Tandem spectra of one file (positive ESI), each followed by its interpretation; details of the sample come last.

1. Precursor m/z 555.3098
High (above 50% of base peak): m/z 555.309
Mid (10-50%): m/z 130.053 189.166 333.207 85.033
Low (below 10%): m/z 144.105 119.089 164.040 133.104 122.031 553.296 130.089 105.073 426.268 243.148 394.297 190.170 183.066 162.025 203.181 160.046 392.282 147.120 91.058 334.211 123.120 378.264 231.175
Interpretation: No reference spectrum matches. No confident formula. Precursor loses C5H7NO3 to 426.268. It comes off at 316 s.

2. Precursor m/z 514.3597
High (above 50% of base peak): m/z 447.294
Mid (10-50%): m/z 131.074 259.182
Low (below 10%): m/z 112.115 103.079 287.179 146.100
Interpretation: Ion formula probably C24H52NO10+. This scan alone may not settle the call. It comes off at 312 s.

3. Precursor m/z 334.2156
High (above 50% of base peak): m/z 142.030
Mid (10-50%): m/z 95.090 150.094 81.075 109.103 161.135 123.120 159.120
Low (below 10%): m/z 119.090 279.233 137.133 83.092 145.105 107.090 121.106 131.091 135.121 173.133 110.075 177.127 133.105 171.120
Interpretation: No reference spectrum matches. No confident formula. It comes off at 307 s.

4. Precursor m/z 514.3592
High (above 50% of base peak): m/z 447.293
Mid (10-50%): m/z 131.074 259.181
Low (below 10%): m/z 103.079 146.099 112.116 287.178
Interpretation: Ion formula probably C24H52NO10+. This scan alone may not settle the call. It comes off at 313 s.

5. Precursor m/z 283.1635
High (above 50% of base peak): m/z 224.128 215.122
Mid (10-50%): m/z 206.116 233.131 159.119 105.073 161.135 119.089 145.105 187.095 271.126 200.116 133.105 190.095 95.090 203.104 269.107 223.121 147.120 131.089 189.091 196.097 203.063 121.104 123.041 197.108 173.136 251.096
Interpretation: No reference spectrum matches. No confident formula. It comes off at 307 s.

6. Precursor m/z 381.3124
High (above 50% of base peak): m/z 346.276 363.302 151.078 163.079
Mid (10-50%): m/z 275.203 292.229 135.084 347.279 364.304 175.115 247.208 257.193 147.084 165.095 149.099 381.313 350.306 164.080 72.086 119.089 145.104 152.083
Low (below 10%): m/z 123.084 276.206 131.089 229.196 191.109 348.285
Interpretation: Ion formula probably C22H41N2O3+. This scan alone may not settle the call. Much of the strong signal is not assigned to this ion. It comes off at 320 s.

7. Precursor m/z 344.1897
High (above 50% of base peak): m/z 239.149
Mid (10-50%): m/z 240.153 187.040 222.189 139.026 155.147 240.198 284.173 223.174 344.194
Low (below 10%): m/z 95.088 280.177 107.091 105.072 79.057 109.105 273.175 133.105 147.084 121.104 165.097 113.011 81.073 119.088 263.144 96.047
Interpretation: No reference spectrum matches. Formula candidates: C17H30NO4S+ 0.19. It comes off at 317 s.

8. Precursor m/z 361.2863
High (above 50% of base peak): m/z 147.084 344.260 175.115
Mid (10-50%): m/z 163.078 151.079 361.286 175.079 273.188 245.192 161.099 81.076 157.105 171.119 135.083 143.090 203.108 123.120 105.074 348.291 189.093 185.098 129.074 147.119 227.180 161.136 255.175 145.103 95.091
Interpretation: Ion formula probably C22H37N2O2+. This ion alone may not settle the call. Much of the strong signal is not assigned to this ion. It comes off at 305 s.

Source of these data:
Species: Mus musculus
MS platform: impact
Treatment: uninfected control
Time: day 0 post-infection
Health: healthy
Infection phase: pre
Extract: 50% methanol
Method: LC-MS C18 positive ESI, maXis Impact
Latitude and longitude as deposited: 32.84 N, 117.26 W
Material: feces
